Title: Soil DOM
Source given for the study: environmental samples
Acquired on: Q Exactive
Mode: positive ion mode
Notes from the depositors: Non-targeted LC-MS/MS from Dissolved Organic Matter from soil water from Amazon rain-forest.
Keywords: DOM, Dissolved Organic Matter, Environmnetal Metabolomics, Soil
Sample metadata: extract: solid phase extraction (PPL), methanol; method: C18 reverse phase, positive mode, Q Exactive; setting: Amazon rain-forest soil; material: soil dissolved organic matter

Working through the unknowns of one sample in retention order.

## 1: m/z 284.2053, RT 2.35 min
239.148 / 1.00 [C10H23O6+]; 133.085 / 0.58 [C6H13O3+]; 89.059 / 0.57 [C4H9O2+]; 177.112 / 0.09; 103.038 / 0.06 [C4H7O3+]
151.096 / 0.06 [C6H15O4+]; 195.122 / 0.05 [C8H19O5+]; 221.101 / 0.04; 87.044 / 0.04; 266.172 / 0.02
266.138 / 0.02; 266.110 / 0.01; 114.091 / 0.01
Call: [M+NH4]+ of C12H26O6; best candidate, uncertain: 3,6,9,12,15-Pentaoxaheptadecan-1-ol, CCOCCOCCOCCOCCOCCO. Likely class: Organooxygen compounds.
Candidates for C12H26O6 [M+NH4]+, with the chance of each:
- 3,6,9,12,15-Pentaoxaheptadecan-1-ol, CCOCCOCCOCCOCCOCCO: 54%
- something else: 46%

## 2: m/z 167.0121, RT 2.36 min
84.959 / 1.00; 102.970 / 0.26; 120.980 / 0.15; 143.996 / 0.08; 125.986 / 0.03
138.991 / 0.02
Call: Likely inorganic or metal-containing ion.

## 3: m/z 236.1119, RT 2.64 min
159.065 / 1.00 [C7H11O4+]; 190.084 / 0.11; 218.080 / 0.07; 177.054 / 0.02; 176.069 / 0.02
91.054 / 0.02; 192.101 / 0.02; 231.742 / 0.02; 219.076 / 0.02; 218.117 / 0.02
184.969 / 0.02; 190.071 / 0.02; 155.069 / 0.01
Call: Likely triacetin, CC(=O)OCC(COC(C)=O)OC(C)=O (C9H14O6, [M+NH4]+).
Candidates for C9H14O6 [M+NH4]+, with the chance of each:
- triacetin, CC(=O)OCC(COC(C)=O)OC(C)=O: 80%
- 1,1-diacetyloxypropan-2-yl acetate, CC(=O)OC(C)C(OC(C)=O)OC(C)=O: 4%
- something else: 16%

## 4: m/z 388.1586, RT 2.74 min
353.084 / 1.00; 353.122 / 0.73 [C17H21O8+]; 307.080 / 0.64 [C15H15O7+]; 307.117 / 0.63 [C16H19O6+]; 335.111 / 0.54 [C17H19O7+]
335.074 / 0.51; 371.095 / 0.46; 279.085 / 0.41 [C14H15O6+]; 289.105 / 0.29 [C16H17O5+]; 293.064 / 0.20 [C14H13O7+]
261.075 / 0.20 [C14H13O5+]; 247.095 / 0.18 [C14H15O4+]; 265.070 / 0.17; 325.128 / 0.17 [C16H21O7+]
Call: Ion C17H26NO9+, likely [M+NH4]+ of C17H22O9; structure open.

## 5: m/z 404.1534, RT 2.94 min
369.119 / 1.00; 351.105 / 0.74 [C17H19O8+]; 323.111 / 0.54 [C16H19O7+]; 341.122 / 0.47 [C16H21O8+]; 309.058 / 0.41 [C14H13O8+]
369.078 / 0.39; 341.084 / 0.39 [C15H17O9+]; 305.101 / 0.38 [C16H17O6+]; 386.088 / 0.35; 323.074 / 0.34 [C15H15O8+]
205.086 / 0.34 [C12H13O3+]; 263.090 / 0.21 [C14H15O5+]; 351.143 / 0.20; 309.095 / 0.20 [C15H17O7+]
Call: Tentative composition C17H26NO10+.

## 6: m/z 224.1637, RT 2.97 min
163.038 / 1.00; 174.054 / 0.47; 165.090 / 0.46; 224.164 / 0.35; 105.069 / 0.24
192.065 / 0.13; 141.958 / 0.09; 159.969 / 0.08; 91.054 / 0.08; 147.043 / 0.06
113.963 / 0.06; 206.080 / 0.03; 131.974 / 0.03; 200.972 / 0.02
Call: Ion formula C13H22NO2+; adduct and structure open. This scan alone may not settle the call. Much of the strong signal is not assigned to this ion.

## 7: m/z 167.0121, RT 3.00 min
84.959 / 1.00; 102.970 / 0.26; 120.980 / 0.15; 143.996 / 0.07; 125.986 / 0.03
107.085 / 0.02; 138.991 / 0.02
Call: Likely inorganic or metal-containing ion.

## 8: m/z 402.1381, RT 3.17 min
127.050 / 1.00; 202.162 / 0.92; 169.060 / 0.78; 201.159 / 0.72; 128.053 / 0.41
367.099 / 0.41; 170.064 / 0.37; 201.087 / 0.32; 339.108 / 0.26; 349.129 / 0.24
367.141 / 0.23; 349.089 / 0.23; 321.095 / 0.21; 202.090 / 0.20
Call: Ion formula C17H24NO10+; adduct and structure open. This scan alone may not settle the call. Much of the strong signal is not assigned to this ion.

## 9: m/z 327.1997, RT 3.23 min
89.059 / 1.00 [C4H9O2+]; 133.085 / 0.58 [C6H13O3+]; 177.111 / 0.11 [C8H17O4+]; 327.203 / 0.11 [C14H31O8+ (precursor)]; 207.064 / 0.03
283.174 / 0.03; 193.085 / 0.03; 203.070 / 0.02; 235.096 / 0.02; 189.090 / 0.02
109.064 / 0.02; 203.106 / 0.02; 87.044 / 0.02; 135.044 / 0.02
Call: [M+H]+ of C14H30O8; a weak lead is heptaethylene glycol, OCCOCCOCCOCCOCCOCCOCCO or something close to it.
Candidates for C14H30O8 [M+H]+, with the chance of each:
- heptaethylene glycol, OCCOCCOCCOCCOCCOCCOCCO: 14%
- something else: 86%

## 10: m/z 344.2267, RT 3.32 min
89.059 / 1.00 [C4H9O2+]; 133.085 / 0.66 [C6H13O3+]; 327.201 / 0.39 [C14H31O8+]; 309.095 / 0.27; 327.106 / 0.21
177.111 / 0.15 [C8H17O4+]; 309.132 / 0.14; 263.090 / 0.12; 291.085 / 0.12; 291.121 / 0.11
281.100 / 0.11; 327.142 / 0.07; 245.118 / 0.05; 235.095 / 0.05
Call: [M+NH4]+ of C14H30O8; probably heptaethylene glycol, OCCOCCOCCOCCOCCOCCOCCO or a near isomer.
Candidates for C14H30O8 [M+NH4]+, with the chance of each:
- heptaethylene glycol, OCCOCCOCCOCCOCCOCCOCCO: 14%
- something else: 86%

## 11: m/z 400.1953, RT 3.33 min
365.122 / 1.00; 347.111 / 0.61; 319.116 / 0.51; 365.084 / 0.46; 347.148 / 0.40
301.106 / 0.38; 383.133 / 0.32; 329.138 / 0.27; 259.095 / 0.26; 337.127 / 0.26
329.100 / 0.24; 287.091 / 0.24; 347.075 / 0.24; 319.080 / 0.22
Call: Ion C19H30NO8+, likely [M+NH4]+ of C19H26O8; structure open.

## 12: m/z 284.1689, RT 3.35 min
117.054 / 1.00 [C5H9O3+]; 267.143 / 0.24 [C11H23O7+]; 133.085 / 0.18 [C6H13O3+]; 89.059 / 0.17 [C4H9O2+]; 161.081 / 0.05
103.075 / 0.04; 103.039 / 0.03; 266.175 / 0.02; 207.122 / 0.02; 252.086 / 0.01
249.111 / 0.01; 87.044 / 0.01; 235.117 / 0.01; 147.101 / 0.01
Call: [M+NH4]+ of C11H22O7; best candidate, uncertain: COC(=O)COCCOCCOCCOCCO. Likely class: Carboxylic acids and derivatives.
Candidates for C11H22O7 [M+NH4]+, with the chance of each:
- COC(=O)COCCOCCOCCOCCO: 69%
- something else: 31%

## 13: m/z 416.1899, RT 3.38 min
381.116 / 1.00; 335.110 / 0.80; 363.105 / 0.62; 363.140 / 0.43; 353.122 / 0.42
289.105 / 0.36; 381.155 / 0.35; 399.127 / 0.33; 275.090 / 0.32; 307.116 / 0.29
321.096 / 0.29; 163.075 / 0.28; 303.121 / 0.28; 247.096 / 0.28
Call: Likely metal adduct ion.

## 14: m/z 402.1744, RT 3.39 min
367.098 / 1.00; 367.141 / 0.69; 339.106 / 0.56 [C16H19O8+]; 321.096 / 0.52 [C16H17O7+]; 349.092 / 0.52
349.125 / 0.49; 321.132 / 0.45 [C17H21O6+]; 303.121 / 0.41 [C17H19O5+]; 385.111 / 0.39; 331.116 / 0.38 [C18H19O6+]
247.095 / 0.35; 307.116 / 0.34 [C16H19O6+]; 307.080 / 0.29 [C15H15O7+]; 293.100 / 0.29 [C15H17O6+]
Call: Ion C18H28NO9+, likely [M+NH4]+ of C18H24O9; structure open.

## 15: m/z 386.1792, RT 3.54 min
351.105 / 1.00; 351.143 / 0.80 [C18H23O7+]; 369.116 / 0.67; 333.098 / 0.60; 333.131 / 0.60 [C18H21O6+]
305.101 / 0.57 [C16H17O6+]; 323.111 / 0.55 [C16H19O7+]; 287.090 / 0.39 [C16H15O5+]; 277.105 / 0.37 [C15H17O5+]; 305.136 / 0.30 [C17H21O5+]
287.127 / 0.30 [C17H19O4+]; 175.075 / 0.30 [C11H11O2+]; 315.120 / 0.29 [C18H19O5+]; 273.074 / 0.29 [C15H13O5+]
Call: Ion C18H28NO8+, likely [M+NH4]+ of C18H24O8; structure open.

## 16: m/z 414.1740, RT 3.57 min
379.141 / 1.00; 361.127 / 0.80 [C19H21O7+]; 379.096 / 0.70; 333.097 / 0.57; 315.121 / 0.50 [C18H19O5+]
333.128 / 0.49; 397.153 / 0.49; 351.143 / 0.39 [C18H23O7+]; 301.106 / 0.36 [C17H17O5+]; 351.106 / 0.35 [C17H19O8+]
361.089 / 0.34; 397.110 / 0.33; 343.116 / 0.29 [C19H19O6+]; 217.086 / 0.29
Call: Ion C19H28NO9+, likely [M+NH4]+ of C19H24O9; structure open.

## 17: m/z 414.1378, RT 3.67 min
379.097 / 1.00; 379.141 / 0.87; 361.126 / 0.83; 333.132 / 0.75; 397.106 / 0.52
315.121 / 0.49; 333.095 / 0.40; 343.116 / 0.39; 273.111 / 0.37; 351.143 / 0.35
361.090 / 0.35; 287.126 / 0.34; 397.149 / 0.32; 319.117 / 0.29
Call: Likely metal adduct ion.

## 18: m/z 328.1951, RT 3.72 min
117.054 / 1.00 [C5H9O3+]; 89.059 / 0.26 [C4H9O2+]; 311.169 / 0.14 [C13H27O8+]; 133.085 / 0.13 [C6H13O3+]; 161.081 / 0.07 [C7H13O4+]
293.101 / 0.06; 177.112 / 0.04 [C8H17O4+]; 311.114 / 0.04; 87.044 / 0.03; 103.038 / 0.02
103.075 / 0.02; 275.126 / 0.02; 247.095 / 0.02; 275.090 / 0.02
Call: [M+NH4]+ of C13H26O8; a weak lead is COC(=O)COCCOCCOCCOCCOCCO or something close to it.
Candidates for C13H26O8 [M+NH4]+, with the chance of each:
- COC(=O)COCCOCCOCCOCCOCCO: 24%
- something else: 76%

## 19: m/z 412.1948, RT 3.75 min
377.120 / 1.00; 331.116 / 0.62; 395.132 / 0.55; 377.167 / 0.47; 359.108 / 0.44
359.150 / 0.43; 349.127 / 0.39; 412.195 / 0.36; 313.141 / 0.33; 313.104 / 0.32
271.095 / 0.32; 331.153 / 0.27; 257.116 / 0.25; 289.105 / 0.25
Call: Ion formula C20H30NO8+; adduct and structure open. This scan alone may not settle the call.

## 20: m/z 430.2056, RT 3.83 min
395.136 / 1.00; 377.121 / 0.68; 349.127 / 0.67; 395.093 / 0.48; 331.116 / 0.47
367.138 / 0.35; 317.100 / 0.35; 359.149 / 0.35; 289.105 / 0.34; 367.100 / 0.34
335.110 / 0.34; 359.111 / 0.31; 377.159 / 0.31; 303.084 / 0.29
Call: Tentative composition C20H32NO9+. This ion alone may not settle the call.

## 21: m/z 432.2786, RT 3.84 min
89.059 / 1.00 [C4H9O2+ (*CCOCCO)]; 133.085 / 0.75 [C6H13O3+ (*CCOCCOCCO)]; 177.111 / 0.21 [C8H17O4+ (*CCOCCOCCOCCO)]; 415.252 / 0.19 [C18H39O10+]; 87.044 / 0.06 [C4H7O2+]
221.138 / 0.03; 283.174 / 0.03; 371.227 / 0.02; 327.200 / 0.02; 131.070 / 0.02
379.139 / 0.02; 351.105 / 0.02; 107.070 / 0.02; 397.105 / 0.02
Call: Likely Nonaethylene glycol, OCCOCCOCCOCCOCCOCCOCCOCCOCCO (C18H38O10, [M+NH4]+). Likely class: Organooxygen compounds.
Candidates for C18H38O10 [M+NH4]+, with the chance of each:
- Nonaethylene glycol, OCCOCCOCCOCCOCCOCCOCCOCCOCCO: 88%
- something else: 12%

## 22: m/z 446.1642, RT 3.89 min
103.039 / 1.00 [C4H7O3+]; 89.059 / 0.59 [C4H9O2+]; 133.085 / 0.44 [C6H13O3+]; 87.044 / 0.24 [C4H7O2+]; 177.111 / 0.13 [C8H17O4+]
429.231 / 0.13; 131.070 / 0.12 [C6H11O3+]; 393.114 / 0.11; 411.128 / 0.10 [C19H23O10+]; 147.065 / 0.09 [C6H11O4+]
365.121 / 0.07 [C18H21O8+]; 175.096 / 0.07 [C8H15O4+]; 333.095 / 0.06 [C17H17O7+]; 235.116 / 0.05 [C10H19O6+]
Call: Ion C19H28NO11+, likely [M+NH4]+ of C19H24O11; structure open.

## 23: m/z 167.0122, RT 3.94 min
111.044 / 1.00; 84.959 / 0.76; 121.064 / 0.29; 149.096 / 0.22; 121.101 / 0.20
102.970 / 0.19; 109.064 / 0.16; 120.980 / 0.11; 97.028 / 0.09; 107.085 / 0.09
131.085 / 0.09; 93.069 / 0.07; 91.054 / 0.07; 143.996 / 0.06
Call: Likely inorganic or metal-containing ion. This scan alone may not settle the call.

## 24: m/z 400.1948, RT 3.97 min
365.121 / 1.00; 319.116 / 0.57 [C17H19O6+]; 347.148 / 0.51 [C19H23O6+]; 347.111 / 0.50; 383.132 / 0.48
337.127 / 0.46 [C17H21O7+]; 305.100 / 0.36 [C16H17O6+]; 365.159 / 0.36 [C19H25O7+]; 329.174 / 0.30; 301.174 / 0.29
347.185 / 0.28; 329.137 / 0.27 [C19H21O5+]; 259.095 / 0.27; 277.105 / 0.26
Call: Ion C19H30NO8+, likely [M+NH4]+ of C19H26O8; structure open.

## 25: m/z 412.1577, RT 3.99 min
377.120 / 1.00; 359.111 / 0.64 [C19H19O7+]; 395.130 / 0.62; 359.149 / 0.58; 377.163 / 0.55
331.116 / 0.51 [C18H19O6+]; 349.126 / 0.46 [C18H21O7+]; 331.153 / 0.36; 341.138 / 0.33; 299.090 / 0.32 [C17H15O5+]
313.142 / 0.29; 243.101 / 0.27 [C15H15O3+]; 285.110 / 0.27 [C17H17O4+]; 271.095 / 0.26 [C16H15O4+]
Call: Ion C19H26NO9+, likely [M+NH4]+ of C19H22O9; structure open.

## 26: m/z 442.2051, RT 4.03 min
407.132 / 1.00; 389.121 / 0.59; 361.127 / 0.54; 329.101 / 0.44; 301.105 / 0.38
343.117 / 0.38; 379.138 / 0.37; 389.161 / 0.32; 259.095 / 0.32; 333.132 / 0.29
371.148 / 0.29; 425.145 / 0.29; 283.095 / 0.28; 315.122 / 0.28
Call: Ion formula C21H32NO9+; adduct and structure open. This scan alone may not settle the call.

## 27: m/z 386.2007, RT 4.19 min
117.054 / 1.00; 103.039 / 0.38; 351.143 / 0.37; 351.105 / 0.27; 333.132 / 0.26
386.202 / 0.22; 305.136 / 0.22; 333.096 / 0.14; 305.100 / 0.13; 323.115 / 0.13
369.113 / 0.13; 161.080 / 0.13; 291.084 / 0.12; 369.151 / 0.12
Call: [M+NH4]+ of C15H28O10; a weak lead is COC(=O)COCCOCCOCCOCCOCCOCC(=O)O or something close to it. Much of the strong signal is not assigned to this ion.

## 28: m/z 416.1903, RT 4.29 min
117.054 / 1.00 [C5H9O3+]; 89.059 / 0.29 [C4H9O2+]; 381.158 / 0.27; 381.110 / 0.23; 363.144 / 0.22 [C19H23O7+]
335.111 / 0.21 [C17H19O7+]; 133.085 / 0.21 [C6H13O3+]; 353.121 / 0.17 [C17H21O8+]; 335.147 / 0.17 [C18H23O6+]; 363.105 / 0.14
317.137 / 0.14 [C18H21O5+]; 321.095 / 0.13 [C16H17O7+]; 289.106 / 0.13 [C16H17O5+]; 303.122 / 0.12 [C17H19O5+]
Call: Ion C19H30NO9+, likely [M+NH4]+ of C19H26O9; structure open.

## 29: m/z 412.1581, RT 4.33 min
377.121 / 1.00 [C19H21O8+]; 377.159 / 0.85; 359.149 / 0.67; 395.131 / 0.61 [C19H23O9+]; 349.125 / 0.53
359.114 / 0.51; 331.116 / 0.50 [C18H19O6+]; 331.153 / 0.44; 341.138 / 0.41; 313.142 / 0.39
412.156 / 0.37 [C19H26NO9+ (precursor)]; 317.101 / 0.36 [C17H17O6+]; 349.164 / 0.33; 271.131 / 0.30 [C17H19O3+]
Call: Ion C19H26NO9+, likely [M+NH4]+ of C19H22O9; structure open.
